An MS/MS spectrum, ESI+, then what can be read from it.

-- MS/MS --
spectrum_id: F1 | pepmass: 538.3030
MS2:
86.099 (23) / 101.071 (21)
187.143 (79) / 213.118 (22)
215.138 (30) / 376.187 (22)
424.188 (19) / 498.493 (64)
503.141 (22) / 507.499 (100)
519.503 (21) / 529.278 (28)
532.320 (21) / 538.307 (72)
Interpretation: Low-mass fragments fit 101.071 C4H9N2O+. No formula scored well. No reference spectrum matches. Retention 175 s.

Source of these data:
Source: Mus musculus
Mass spectrometer: maXis
Study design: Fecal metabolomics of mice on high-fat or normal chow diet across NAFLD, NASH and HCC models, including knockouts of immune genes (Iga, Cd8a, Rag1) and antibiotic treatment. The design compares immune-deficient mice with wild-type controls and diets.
Health: NASH, obesity, HCC
Treatment: high-fat diet
Time: 11 months
Method: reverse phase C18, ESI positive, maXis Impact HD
Extract: ethanol-water (9:1)
Antibiotics: none
Strain: C57Bl/6
Material: feces
Genotype: wild type
Dataset: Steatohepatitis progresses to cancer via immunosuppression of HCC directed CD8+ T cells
